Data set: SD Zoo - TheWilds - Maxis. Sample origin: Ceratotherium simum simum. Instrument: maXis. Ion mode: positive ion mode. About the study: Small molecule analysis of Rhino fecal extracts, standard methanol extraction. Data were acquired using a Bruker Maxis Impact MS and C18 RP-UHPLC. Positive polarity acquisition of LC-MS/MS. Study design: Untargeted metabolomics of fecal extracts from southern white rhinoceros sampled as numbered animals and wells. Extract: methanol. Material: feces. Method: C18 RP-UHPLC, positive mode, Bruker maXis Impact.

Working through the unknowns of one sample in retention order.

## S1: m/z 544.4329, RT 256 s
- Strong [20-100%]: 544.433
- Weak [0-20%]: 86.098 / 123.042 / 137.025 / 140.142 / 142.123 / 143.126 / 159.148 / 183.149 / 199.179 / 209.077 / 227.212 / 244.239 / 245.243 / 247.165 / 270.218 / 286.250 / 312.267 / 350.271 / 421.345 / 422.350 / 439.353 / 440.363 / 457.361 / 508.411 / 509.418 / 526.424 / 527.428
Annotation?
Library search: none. Ranked ion formulas (unconfirmed): C29H58N3O6+ 0.63. The first would be C29H57N3O6 as [M+H]+. Assuming C29H58N3O6+: main product ions: 526.424 C29H56N3O5+, 508.411 C29H54N3O4+, 457.361 C25H49N2O5+, 439.353 C25H47N2O4+, 312.267 C17H34N3O2+, 286.250 C15H32N3O2+, 270.218 C14H28N3O2+, 247.165 C11H23N2O4+, 244.239 C13H30N3O+, 227.212 C13H27N2O+, 209.077 C6H13N2O6+, 199.179 C11H23N2O+, 183.149 C10H19N2O+, 142.123 C8H16NO+, 140.142 C9H18N+, 137.025 C7H5O3+, 86.098 C5H12N+. Mass differences fit H2O to 526.424, 2 H2O to 508.411.

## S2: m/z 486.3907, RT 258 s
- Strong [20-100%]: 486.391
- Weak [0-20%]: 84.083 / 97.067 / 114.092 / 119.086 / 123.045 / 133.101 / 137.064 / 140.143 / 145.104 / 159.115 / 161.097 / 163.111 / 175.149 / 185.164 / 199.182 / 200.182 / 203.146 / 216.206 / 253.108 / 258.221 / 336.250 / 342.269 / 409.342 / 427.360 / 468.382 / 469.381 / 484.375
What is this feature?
C26H52N3O5+; most likely C26H51N3O5 as [M+H]+. No structure assigned. A better scan would help confirm this.
Peak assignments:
97.067 C6H9O+
114.092 C6H12NO+
119.086 C9H11+
133.101 C10H13+
140.143 C9H18N+
159.115 C7H15N2O2+
161.097 C11H13O+
175.149 C13H19+
185.164 C10H21N2O+
199.182 C11H23N2O+
203.146 C14H19O+
216.206 C11H26N3O+
253.108 C13H17O5+
336.250 C15H34N3O5+
342.269 C19H36NO4+
409.342 C24H45N2O3+
427.360 C24H47N2O4+
468.382 C26H50N3O4+
486.391 precursor

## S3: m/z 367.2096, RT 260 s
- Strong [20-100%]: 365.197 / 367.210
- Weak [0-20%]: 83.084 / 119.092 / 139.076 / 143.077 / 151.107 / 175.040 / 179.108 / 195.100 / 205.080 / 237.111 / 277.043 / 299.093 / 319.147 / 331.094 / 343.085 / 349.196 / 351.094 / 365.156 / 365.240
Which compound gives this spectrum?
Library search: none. Ranked ion formulas (unconfirmed): C16H27N6O4+ 0.09. Small ions: 151.107 C5H15N2O3+, 83.084 C6H11+.

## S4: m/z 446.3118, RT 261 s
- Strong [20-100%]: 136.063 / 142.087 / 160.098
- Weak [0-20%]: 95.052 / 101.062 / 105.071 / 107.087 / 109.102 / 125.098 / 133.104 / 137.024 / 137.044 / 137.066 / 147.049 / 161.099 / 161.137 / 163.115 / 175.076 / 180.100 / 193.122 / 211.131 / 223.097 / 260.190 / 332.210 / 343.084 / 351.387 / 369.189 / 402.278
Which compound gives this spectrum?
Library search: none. No confident formula. Small ions: 125.098 C8H13O+, 107.087 C8H11+, 105.071 C8H9+.

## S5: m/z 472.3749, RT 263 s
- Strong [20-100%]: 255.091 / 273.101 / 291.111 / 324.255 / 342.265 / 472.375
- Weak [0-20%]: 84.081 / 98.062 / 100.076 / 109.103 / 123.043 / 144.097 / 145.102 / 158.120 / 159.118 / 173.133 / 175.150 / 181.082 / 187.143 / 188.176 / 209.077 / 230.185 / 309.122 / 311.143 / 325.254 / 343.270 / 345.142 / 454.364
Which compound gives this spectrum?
Ion formula C25H50N3O5+; adduct and structure open. A better scan would help confirm this.
Peak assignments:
84.081 C5H10N+
98.062 C5H8NO+
100.076 C5H10NO+
109.103 C8H13+
145.102 C11H13+
158.120 C8H16NO2+
159.118 C12H15+
173.133 C13H17+
175.150 C13H19+
181.082 C5H13N2O5+
187.143 C9H19N2O2+
188.176 C9H22N3O+
342.265 C19H36NO4+
454.364 C25H48N3O4+
472.375 precursor

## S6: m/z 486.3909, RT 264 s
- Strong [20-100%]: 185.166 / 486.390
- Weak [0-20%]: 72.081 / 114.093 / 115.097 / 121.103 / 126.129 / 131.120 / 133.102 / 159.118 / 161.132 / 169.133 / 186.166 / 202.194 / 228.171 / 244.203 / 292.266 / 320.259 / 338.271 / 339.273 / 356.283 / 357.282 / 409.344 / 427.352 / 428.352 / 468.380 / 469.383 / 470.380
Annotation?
C26H52N3O5+; most likely C26H51N3O5 as [M+H]+. No structure assigned.
Peak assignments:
72.081 C4H10N+
114.093 C6H12NO+
121.103 C9H13+
126.129 C8H16N+
131.120 C6H15N2O+
133.102 C10H13+
159.118 C12H15+
161.132 C12H17+
169.133 C9H17N2O+
185.166 C10H21N2O+
202.194 C10H24N3O+
228.171 C11H22N3O2+
244.203 C12H26N3O2+
292.266 C19H34NO+
320.259 C15H34N3O4+
338.271 C20H36NO3+
356.283 C20H38NO4+
357.282 C24H37O2+
409.344 C24H45N2O3+
427.352 C24H47N2O4+
468.380 C26H50N3O4+
486.390 precursor

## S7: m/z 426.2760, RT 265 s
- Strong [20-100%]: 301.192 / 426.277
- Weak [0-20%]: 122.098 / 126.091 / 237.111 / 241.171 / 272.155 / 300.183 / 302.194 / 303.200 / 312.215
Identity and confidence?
Tentative composition C25H36N3O3+.
Peak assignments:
122.098 C8H12N+
126.091 C7H12NO+
301.192 C18H25N2O2+
426.277 precursor

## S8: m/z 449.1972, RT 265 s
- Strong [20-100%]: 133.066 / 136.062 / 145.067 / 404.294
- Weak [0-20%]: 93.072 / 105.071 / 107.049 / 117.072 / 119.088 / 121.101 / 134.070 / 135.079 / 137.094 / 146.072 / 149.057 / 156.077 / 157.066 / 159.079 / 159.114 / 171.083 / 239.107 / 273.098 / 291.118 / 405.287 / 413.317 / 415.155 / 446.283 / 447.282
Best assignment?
C27H29O6+; most likely C27H28O6 as [M+H]+. No structure assigned. A better scan would help confirm this.
Peak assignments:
93.072 C7H9+
105.071 C8H9+
107.049 C7H7O+
117.072 C9H9+
119.088 C9H11+
121.101 C9H13+
133.066 C9H9O+
145.067 C10H9O+
157.066 C11H9O+
171.083 C12H11O+
239.107 C16H15O2+
415.155 C26H23O5+

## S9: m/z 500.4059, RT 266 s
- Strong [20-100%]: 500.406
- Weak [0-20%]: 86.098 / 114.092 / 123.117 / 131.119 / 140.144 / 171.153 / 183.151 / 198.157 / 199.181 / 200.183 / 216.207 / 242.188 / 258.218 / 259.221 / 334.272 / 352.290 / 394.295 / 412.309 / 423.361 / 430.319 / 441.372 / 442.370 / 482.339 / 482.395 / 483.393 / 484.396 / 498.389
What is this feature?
Tentative composition C27H54N3O5+.
Peak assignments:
86.098 C5H12N+
114.092 C6H12NO+
123.117 C9H15+
131.119 C6H15N2O+
140.144 C9H18N+
183.151 C10H19N2O+
199.181 C11H23N2O+
216.207 C11H26N3O+
242.188 C12H24N3O2+
258.218 C13H28N3O2+
334.272 C16H36N3O4+
412.309 C23H42NO5+
423.361 C25H47N2O3+
441.372 C25H49N2O4+
442.370 C24H48N3O4+
482.395 C27H52N3O4+
500.406 precursor

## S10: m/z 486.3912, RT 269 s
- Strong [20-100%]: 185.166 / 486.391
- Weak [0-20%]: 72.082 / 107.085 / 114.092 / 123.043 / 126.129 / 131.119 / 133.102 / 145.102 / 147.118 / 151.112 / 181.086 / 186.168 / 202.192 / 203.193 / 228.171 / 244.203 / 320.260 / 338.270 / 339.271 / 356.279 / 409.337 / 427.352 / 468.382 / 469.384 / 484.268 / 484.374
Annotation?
C26H52N3O5+; most likely C26H51N3O5 as [M+H]+. No structure assigned.
Peak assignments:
72.082 C4H10N+
107.085 C8H11+
114.092 C6H12NO+
126.129 C8H16N+
131.119 C6H15N2O+
133.102 C10H13+
145.102 C11H13+
147.118 C11H15+
151.112 C10H15O+
181.086 C10H13O3+
185.166 C10H21N2O+
202.192 C10H24N3O+
228.171 C11H22N3O2+
244.203 C12H26N3O2+
356.279 C20H38NO4+
409.337 C25H45O4+
427.352 C24H47N2O4+
468.382 C26H50N3O4+
486.391 precursor

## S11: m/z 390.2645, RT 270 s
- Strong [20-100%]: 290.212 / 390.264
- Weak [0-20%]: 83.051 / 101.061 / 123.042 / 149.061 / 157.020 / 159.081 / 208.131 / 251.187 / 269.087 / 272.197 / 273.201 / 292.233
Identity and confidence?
Tentative composition C23H36NO4+. A better scan would help confirm this.
Peak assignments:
83.051 C5H7O+
101.061 C5H9O2+
149.061 C9H9O2+
159.081 C11H11O+
290.212 C18H28NO2+
390.264 precursor

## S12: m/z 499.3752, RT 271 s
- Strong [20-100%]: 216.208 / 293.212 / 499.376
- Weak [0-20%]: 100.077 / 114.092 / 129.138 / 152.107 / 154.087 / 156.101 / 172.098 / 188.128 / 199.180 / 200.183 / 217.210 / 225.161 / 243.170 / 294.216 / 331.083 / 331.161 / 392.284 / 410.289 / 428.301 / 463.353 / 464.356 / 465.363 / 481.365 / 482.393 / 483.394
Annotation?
Tentative composition C27H51N2O6+. A better scan would help confirm this.
Peak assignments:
100.077 C5H10NO+
114.092 C6H12NO+
129.138 C7H17N2+
152.107 C9H14NO+
154.087 C8H12NO2+
172.098 C8H14NO3+
188.128 C9H18NO3+
199.180 C11H23N2O+
225.161 C12H21N2O2+
243.170 C12H23N2O3+
410.289 C23H40NO5+
428.301 C23H42NO6+
463.353 C27H47N2O4+
481.365 C27H49N2O5+
499.376 precursor

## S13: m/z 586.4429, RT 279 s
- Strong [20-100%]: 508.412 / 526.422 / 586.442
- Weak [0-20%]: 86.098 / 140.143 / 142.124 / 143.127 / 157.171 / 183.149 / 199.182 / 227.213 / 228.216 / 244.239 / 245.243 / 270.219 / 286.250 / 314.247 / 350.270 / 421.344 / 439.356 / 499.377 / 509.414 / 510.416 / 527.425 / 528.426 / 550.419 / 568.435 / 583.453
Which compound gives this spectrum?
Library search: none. Ranked ion formulas (unconfirmed): C31H60N3O7+ 0.40. Mass differences fit C2H4O2 to 526.422.

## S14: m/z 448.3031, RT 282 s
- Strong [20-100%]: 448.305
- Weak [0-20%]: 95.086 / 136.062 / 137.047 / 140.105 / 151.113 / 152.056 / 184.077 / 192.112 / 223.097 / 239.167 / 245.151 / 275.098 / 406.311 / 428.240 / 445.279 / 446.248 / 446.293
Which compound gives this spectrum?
Tentative composition C26H42NO5+. A better scan would help confirm this.
Peak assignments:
95.086 C7H11+
136.062 C4H10NO4+
151.113 C10H15O+
152.056 C4H10NO5+
184.077 C12H10NO+
223.097 C12H15O4+
239.167 C14H23O3+
448.305 precursor

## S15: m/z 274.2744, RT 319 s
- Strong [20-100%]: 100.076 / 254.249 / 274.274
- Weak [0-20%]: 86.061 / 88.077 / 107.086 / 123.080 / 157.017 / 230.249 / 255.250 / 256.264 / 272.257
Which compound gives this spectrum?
Ion formula C16H36NO2+; adduct and structure open.

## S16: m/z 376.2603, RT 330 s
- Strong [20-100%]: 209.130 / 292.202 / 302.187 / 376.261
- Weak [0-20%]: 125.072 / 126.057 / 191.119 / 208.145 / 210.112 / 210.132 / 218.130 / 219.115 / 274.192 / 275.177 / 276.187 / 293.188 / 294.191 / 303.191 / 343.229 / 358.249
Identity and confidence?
Likely CC(C)(C)C(=O)Nc1cc(NC(=O)C(C)(C)C)cc(NC(=O)C(C)(C)C)c1 (C21H33N3O3, [M+H]+).
Possible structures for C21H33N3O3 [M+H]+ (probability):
CC(C)(C)C(=O)Nc1cc(NC(=O)C(C)(C)C)cc(NC(=O)C(C)(C)C)c1 (0.71)
none of these (0.29)
Peak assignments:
125.072 C6H9N2O+
126.057 C6H8NO2+
191.119 C11H15N2O+
208.145 C11H18N3O+
209.130 C11H17N2O2+
210.112 C11H16NO3+
218.130 C12H16N3O+
219.115 C12H15N2O2+
274.192 C16H24N3O+
275.177 C16H23N2O2+ (*c1cc(NC(=O)C(C)(C)C)cc(NC(=O)C(C)(C)C)c1)
292.202 C16H26N3O2+ (*Nc1cc(NC(=O)C(C)(C)C)cc(NC(=O)C(C)(C)C)c1)
302.187 C17H24N3O2+
358.249 C21H32N3O2+
376.261 precursor

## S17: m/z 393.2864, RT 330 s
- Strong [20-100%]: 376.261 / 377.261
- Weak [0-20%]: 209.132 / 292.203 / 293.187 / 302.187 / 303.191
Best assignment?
[M+NH4]+ of C21H33N3O3; best candidate, uncertain: CC(C)(C)C(=O)Nc1cc(NC(=O)C(C)(C)C)cc(NC(=O)C(C)(C)C)c1. Likely class: Benzene and substituted derivatives.
Possible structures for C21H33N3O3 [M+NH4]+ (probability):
CC(C)(C)C(=O)Nc1cc(NC(=O)C(C)(C)C)cc(NC(=O)C(C)(C)C)c1 (0.67)
N-[3,5-bis(2-methylbutanoylamino)phenyl]-2-methylbutanamide, CCC(C)C(=O)Nc1cc(NC(=O)C(C)CC)cc(NC(=O)C(C)CC)c1 (0.05)
none of these (0.28)
Peak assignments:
292.203 C16H26N3O2+
293.187 C16H25N2O3+
376.261 C21H34N3O3+

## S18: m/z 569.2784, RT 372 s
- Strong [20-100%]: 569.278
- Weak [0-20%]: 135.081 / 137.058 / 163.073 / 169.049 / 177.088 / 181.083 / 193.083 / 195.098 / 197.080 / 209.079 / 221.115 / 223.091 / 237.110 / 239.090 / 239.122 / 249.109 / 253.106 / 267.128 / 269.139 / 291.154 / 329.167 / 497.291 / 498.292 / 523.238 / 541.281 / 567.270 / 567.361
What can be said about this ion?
C33H37N4O5+; most likely C33H36N4O5 as [M+H]+. No structure assigned. A better scan would help confirm this.
Possible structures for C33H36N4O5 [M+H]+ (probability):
C=CC1C2=Cc3[nH]c(c(CCC(=O)O)c3C)C=c3[nH]c(c(C)c3CCC(=O)O)=Cc3[nH]c(c(=CO)c3C)=CC(=C1C)N2 (0.15)
C=Cc1c2[nH]c(c1C)C=C1NC(Cc3[nH]c(c(CCC(=O)O)c3C)C=c3[nH]c(c(C)c3CCC(=O)O)=C2)C(C)=C1C=O (0.12)
C=Cc1c2[nH]c(c1C)C=c1[nH]c(c(CCC(=O)O)c1C)=Cc1[nH]c(c(C)c1CCC(=O)O)C=c1[nH]c(c(C)c1CO)=C2 (0.03)
none of these (0.70)
Peak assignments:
135.081 C9H11O+
137.058 C3H9N2O4+
163.073 C5H11N2O4+
177.088 C6H13N2O4+
181.083 C5H13N2O5+
193.083 C6H13N2O5+
195.098 C6H15N2O5+
221.115 C8H17N2O5+
239.090 C19H11+
239.122 C15H15N2O+
253.106 C13H17O5+
267.128 C15H15N4O+
291.154 C19H19N2O+
497.291 C31H37N4O2+
523.238 C31H31N4O4+
541.281 C32H37N4O4+
569.278 precursor

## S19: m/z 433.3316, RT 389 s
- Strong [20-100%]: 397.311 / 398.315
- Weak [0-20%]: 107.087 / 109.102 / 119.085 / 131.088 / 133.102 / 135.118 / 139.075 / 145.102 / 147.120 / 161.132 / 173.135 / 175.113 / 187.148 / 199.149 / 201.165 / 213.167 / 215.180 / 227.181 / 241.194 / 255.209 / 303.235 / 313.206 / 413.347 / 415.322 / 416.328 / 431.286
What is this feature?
[M+H-H2O]+ of C27H46O5; probably trihydroxycholestanoic acid, CC(CCCC(C)C1CCC2C3C(O)CC4CC(O)CCC4(C)C3CC(O)C12C)C(=O)O or a near isomer. Likely class: Steroids and steroid derivatives.
Possible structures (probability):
trihydroxycholestanoic acid, CC(CCCC(C)C1CCC2C3C(O)CC4CC(O)CCC4(C)C3CC(O)C12C)C(=O)O as [M+H-H2O]+ (0.13)
3beta,7alpha-Dihydroxy-5-cholestenoate, CC(CCCC(C)C1CCC2C3C(O)C=C4CC(O)CCC4(C)C3CCC12C)C(=O)O as [M+H]+ (0.04)
3beta,4beta-dihydroxycholest-5-en-26-oate, CC(CCCC(C)C1CCC2C3CC=C4C(O)C(O)CCC4(C)C3CCC12C)C(=O)O as [M+H]+ (0.04)
none of these (0.79)
Peak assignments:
107.087 C8H11+
109.102 C8H13+
119.085 C9H11+
131.088 C10H11+
133.102 C10H13+
135.118 C10H15+
139.075 C8H11O2+
145.102 C11H13+
161.132 C12H17+
173.135 C13H17+
175.113 C12H15O+
187.148 C14H19+
199.149 C15H19+
201.165 C15H21+
213.167 C16H21+
215.180 C16H23+
227.181 C17H23+
241.194 C18H25+
303.235 C20H31O2+
397.311 C27H41O2+
415.322 C27H43O3+
